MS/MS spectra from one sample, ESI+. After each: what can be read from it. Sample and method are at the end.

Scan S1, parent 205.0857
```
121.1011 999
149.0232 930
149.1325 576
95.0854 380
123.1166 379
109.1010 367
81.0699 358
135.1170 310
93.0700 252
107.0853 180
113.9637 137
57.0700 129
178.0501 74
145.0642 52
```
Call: Tentatively Monobutyl phthalate, CCCCOC(=O)c1ccccc1C(=O)O (C12H14O4, [M+H-H2O]+). Class: Benzene and substituted derivatives. Estimated probability 0.54. Retention time: 11.4 min.
Annotated peaks: 57.0700 = C4H9+; 81.0699 = C6H9+; 93.0700 = C7H9+; 107.0853 = C8H11+ (C4H2O3 lost); 121.1011 = C9H13+ (C3O3 lost); 145.0642 = C10H9O+ (C2H4O2 lost); 149.0232 = C8H5O3+ (C4H8 lost)
Possible structures for C12H14O4 [M+H-H2O]+ (probability): Monobutyl phthalate, CCCCOC(=O)c1ccccc1C(=O)O 0.54; other 0.46

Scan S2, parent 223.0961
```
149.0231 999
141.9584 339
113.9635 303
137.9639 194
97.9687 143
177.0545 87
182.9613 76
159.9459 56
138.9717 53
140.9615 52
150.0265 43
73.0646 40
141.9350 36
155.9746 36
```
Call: Tentatively Diethyl phthalate, CCOC(=O)c1ccccc1C(=O)OCC (C12H14O4, [M+H]+). Class: Benzene and substituted derivatives. Estimated probability 0.58. Retention time: 11.3 min.
Annotated peaks: 73.0646 = C4H9O+; 149.0231 = C8H5O3+ (C4H10O lost); 177.0545 = C10H9O3+ (C2H6O lost)
Possible structures for C12H14O4 [M+H]+ (probability): Diethyl phthalate, CCOC(=O)c1ccccc1C(=O)OCC 0.58; other 0.42

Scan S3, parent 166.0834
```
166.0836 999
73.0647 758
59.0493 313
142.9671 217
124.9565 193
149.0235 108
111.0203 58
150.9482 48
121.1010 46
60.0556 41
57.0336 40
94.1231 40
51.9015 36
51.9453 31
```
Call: Small ions: 59.0493 C3H7O+, 57.0336 C3H5O+. No confident formula. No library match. Retention time: 11.6 min.

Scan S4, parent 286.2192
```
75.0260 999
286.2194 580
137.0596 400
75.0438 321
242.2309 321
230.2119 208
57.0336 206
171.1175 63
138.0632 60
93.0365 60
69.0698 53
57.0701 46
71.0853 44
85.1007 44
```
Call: Small ions: 171.1175 C13H15+, 75.0438 C3H7O2+, 69.0698 C5H9+, 57.0336 C3H5O+. No confident formula. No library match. Retention time: 11.6 min.

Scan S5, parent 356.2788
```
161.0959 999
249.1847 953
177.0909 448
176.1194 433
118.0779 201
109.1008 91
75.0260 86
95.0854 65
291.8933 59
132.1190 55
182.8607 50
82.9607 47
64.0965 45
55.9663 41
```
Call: Tentatively 1,4-bis(2-tert-butylperoxypropan-2-yl)benzene, CC(C)(C)OOC(C)(C)c1ccc(C(C)(C)OOC(C)(C)C)cc1 (C20H34O4, [M+NH4]+). Estimated probability 0.55. Retention time: 11.8 min.
Annotated peaks: 95.0854 = C7H11+; 109.1008 = C8H13+; 118.0779 = C9H10+•; 161.0959 = C11H13O+; 176.1194 = C12H16O+•; 177.0909 = C11H13O2+
Possible structures for C20H34O4 [M+NH4]+ (probability): 1,4-bis(2-tert-butylperoxypropan-2-yl)benzene, CC(C)(C)OOC(C)(C)c1ccc(C(C)(C)OOC(C)(C)C)cc1 0.55; other 0.45

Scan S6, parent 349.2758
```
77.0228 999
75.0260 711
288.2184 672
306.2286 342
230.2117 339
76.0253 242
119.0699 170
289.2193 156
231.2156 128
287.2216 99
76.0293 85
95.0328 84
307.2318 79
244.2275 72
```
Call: Small ions: 119.0699 C5H11O3+, 77.0228 C2H5O3+. No confident formula. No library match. Retention time: 11.4 min.

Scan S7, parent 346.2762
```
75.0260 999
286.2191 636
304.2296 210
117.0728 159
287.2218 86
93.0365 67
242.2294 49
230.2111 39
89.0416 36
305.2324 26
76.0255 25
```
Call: Mass differences fit C3H6 to 304.2296. Formula candidates: C19H40NO2S+ 0.13. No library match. Retention time: 11.6 min.

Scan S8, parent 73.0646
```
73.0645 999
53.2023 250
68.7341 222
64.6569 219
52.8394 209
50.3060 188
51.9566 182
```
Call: Best ion formula, uncertain: C4H9O+. This scan alone may not settle the call. Retention time: 11.8 min.

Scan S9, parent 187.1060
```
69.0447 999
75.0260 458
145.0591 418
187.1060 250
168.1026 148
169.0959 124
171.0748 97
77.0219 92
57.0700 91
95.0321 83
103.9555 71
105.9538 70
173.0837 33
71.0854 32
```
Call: Mass differences fit H2O to 169.0959, C3H6 to 145.0591. Small ions: 69.0447 C3H5N2+, 57.0700 C4H9+. No confident formula. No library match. Retention time: 11.6 min.

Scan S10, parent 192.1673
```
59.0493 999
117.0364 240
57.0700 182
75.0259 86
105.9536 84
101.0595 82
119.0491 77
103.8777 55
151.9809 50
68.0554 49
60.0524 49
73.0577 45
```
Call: C10H23O3+; most likely C10H22O3 as [M+H]+. No structure assigned. Class: Organooxygen compounds. What was isolated is the M+1 isotope of that ion. Estimated probability 0.90. Retention time: 11.7 min.

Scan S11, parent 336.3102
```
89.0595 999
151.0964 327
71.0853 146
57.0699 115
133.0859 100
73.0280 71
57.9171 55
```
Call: [M+NH4]+ of C18H38O4; probably Triethylene Glycol Monododecyl Ether, CCCCCCCCCCCCOCCOCCOCCO or a near isomer. Class: Organooxygen compounds. Estimated probability 0.76. Retention time: 11.5 min.
Annotated peaks: 57.0699 = C4H9+; 71.0853 = C5H11+; 73.0280 = C3H5O2+; 151.0964 = C6H15O4+
Possible structures for C18H38O4 [M+NH4]+ (probability): Triethylene Glycol Monododecyl Ether, CCCCCCCCCCCCOCCOCCOCCO 0.76; 2-[2-[2-(10-methylundecoxy)ethoxy]ethoxy]ethanol, CC(C)CCCCCCCCCOCCOCCOCCO 0.03; other 0.21

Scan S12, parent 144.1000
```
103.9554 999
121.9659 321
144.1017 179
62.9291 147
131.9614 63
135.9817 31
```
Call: Reads as inorganic or metal-containing ion. Estimated probability 0.80. Retention time: 11.7 min.

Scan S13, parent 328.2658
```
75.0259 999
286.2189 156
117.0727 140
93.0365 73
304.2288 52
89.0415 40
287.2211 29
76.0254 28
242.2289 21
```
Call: Mass differences fit C3H6 to 286.2189. Formula candidates: C19H38NOS+ 0.19. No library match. Retention time: 11.7 min.

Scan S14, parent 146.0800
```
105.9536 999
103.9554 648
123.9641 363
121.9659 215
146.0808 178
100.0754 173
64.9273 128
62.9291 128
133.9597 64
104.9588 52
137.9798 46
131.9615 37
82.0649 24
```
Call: Best ion formula, uncertain: C6H12NO3+. Some main peaks are unassigned, so the spectrum may be mixed. Retention time: 11.7 min.

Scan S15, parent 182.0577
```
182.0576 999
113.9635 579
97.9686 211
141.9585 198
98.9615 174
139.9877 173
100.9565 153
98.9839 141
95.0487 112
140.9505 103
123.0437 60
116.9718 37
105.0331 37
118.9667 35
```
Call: Reads as inorganic or metal-containing ion. Estimated probability 0.80. Retention time: 11.5 min.

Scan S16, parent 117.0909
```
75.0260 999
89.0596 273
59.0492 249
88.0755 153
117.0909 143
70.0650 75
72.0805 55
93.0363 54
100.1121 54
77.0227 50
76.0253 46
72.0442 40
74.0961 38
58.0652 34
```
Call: Best ion formula, uncertain: C6H13O2+. This ion alone may not settle the call. Some main peaks are unassigned, so the spectrum may be mixed. Retention time: 11.3 min.

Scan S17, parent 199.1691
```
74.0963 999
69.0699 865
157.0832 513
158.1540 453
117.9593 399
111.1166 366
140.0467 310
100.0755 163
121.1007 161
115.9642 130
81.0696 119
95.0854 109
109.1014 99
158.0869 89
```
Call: C12H23O2+; most likely C12H22O2 as [M+H]+. No structure assigned. Some main peaks are unassigned, so the spectrum may be mixed. Retention time: 11.4 min.

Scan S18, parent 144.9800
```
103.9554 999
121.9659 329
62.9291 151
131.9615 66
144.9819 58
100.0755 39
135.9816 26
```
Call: Reads as inorganic or metal-containing ion. Estimated probability 0.80. Retention time: 11.8 min.

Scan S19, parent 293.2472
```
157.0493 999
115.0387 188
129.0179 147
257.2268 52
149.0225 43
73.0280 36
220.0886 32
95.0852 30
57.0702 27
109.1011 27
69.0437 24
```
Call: Ion formula C19H33O2+; adduct and structure open. This scan alone may not settle the call. Some main peaks are unassigned, so the spectrum may be mixed. Retention time: 11.5 min.

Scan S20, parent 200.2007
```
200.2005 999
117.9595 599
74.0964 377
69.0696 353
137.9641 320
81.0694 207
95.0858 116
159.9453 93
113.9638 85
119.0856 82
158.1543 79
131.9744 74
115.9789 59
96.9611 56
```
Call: C12H26NO+; most likely C12H25NO as [M+H]+. No structure assigned. Retention time: 11.3 min.

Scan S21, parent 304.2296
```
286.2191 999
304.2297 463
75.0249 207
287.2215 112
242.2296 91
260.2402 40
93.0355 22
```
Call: Mass differences fit H2O to 286.2191. Formula candidates: C16H34NO2S+ 0.27. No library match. Retention time: 11.4 min.

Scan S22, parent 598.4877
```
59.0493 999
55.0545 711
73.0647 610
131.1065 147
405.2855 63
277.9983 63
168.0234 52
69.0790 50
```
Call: Small ions: 59.0493 C3H7O+, 55.0545 C4H7+. No confident formula. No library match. Retention time: 11.5 min.

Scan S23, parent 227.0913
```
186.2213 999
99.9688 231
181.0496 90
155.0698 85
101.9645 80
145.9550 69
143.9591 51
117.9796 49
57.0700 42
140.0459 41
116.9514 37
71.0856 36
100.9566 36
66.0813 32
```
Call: C11H15O5+; most likely C11H14O5 as [M+H]+. No structure assigned. Some main peaks are unassigned, so the spectrum may be mixed. Retention time: 11.7 min.

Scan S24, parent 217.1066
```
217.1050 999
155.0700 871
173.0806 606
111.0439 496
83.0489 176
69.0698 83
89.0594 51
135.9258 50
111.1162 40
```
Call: Formula candidates: C10H17O5+ 0.88. Top candidate: [M+H]+ of C10H16O5. Assuming C10H17O5+: peaks explained: 173.0806 C8H13O4+, 155.0700 C8H11O3+, 111.1162 C8H15+, 111.0439 C6H7O2+, 89.0594 C4H9O2+, 83.0489 C5H7O+, 69.0698 C5H9+. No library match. Retention time: 11.7 min.

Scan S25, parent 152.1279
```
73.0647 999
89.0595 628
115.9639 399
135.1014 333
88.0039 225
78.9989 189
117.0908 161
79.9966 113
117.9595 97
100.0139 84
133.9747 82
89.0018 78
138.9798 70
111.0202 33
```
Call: Tentatively 2-(2-Ethoxyethoxy)ethanol, CCOCCOCCO (C6H14O3, [M+NH4]+). Class: Organooxygen compounds. Estimated probability 0.58. Retention time: 11.8 min.
Annotated peaks: 73.0647 = C4H9O+ (C2H9NO2 lost); 89.0595 = C4H9O2+ (C2H9NO lost); 117.0908 = C6H13O2+ (H2O + NH3 lost); 135.1014 = C6H15O3+ (NH3 lost)
Possible structures for C6H14O3 [M+NH4]+ (probability): 2-(2-Ethoxyethoxy)ethanol, CCOCCOCCO 0.58; other 0.42

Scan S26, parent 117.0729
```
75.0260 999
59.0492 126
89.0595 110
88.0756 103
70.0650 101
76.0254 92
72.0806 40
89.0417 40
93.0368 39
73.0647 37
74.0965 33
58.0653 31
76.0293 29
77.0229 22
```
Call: Mass differences fit C3H6 to 75.0260. No confident formula. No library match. Retention time: 11.5 min.

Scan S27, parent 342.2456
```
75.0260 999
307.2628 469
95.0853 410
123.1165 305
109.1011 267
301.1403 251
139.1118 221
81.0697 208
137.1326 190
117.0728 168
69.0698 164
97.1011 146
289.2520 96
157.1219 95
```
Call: Best ion formula, uncertain: C19H36NO2S+. This scan alone may not settle the call. Estimated probability 0.82. Retention time: 11.5 min.
Annotated peaks: 69.0698 = C5H9+; 75.0260 = C3H7S+; 81.0697 = C6H9+; 95.0853 = C7H11+; 97.1011 = C7H13+; 109.1011 = C8H13+; 117.0728 = C6H13S+; 123.1165 = C9H15+; 137.1326 = C10H17+; 139.1118 = C9H15O+; 157.1219 = C9H17O2+

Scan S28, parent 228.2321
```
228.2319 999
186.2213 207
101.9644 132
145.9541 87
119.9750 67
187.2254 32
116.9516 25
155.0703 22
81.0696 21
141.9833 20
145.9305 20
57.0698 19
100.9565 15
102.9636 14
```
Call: C14H30NO+; most likely C14H29NO as [M+H]+. No structure assigned. Retention time: 11.4 min.

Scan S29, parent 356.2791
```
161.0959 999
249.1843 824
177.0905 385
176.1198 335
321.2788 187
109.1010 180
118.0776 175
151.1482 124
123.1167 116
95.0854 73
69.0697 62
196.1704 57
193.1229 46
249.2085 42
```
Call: Tentatively 1,4-bis(2-tert-butylperoxypropan-2-yl)benzene, CC(C)(C)OOC(C)(C)c1ccc(C(C)(C)OOC(C)(C)C)cc1 (C20H34O4, [M+NH4]+). Estimated probability 0.54. Retention time: 11.5 min.
Annotated peaks: 69.0697 = C5H9+; 95.0854 = C7H11+; 109.1010 = C8H13+; 118.0776 = C9H10+•; 123.1167 = C9H15+; 151.1482 = C11H19+; 161.0959 = C11H13O+; 176.1198 = C12H16O+•; 177.0905 = C11H13O2+; 193.1229 = C12H17O2+; 196.1704 = C12H22NO+
Possible structures for C20H34O4 [M+NH4]+ (probability): 1,4-bis(2-tert-butylperoxypropan-2-yl)benzene, CC(C)(C)OOC(C)(C)c1ccc(C(C)(C)OOC(C)(C)C)cc1 0.54; other 0.46

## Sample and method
Organisms in the study include: Bacteria, Fungi
Instrument: Q Exactive Plus
Study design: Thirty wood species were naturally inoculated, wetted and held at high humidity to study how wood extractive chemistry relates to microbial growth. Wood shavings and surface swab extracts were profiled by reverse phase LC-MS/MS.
Run details: material: wood shavings extract; extract: 50% methanol soak; method: reverse phase LC-MS/MS, Q Exactive Plus
Data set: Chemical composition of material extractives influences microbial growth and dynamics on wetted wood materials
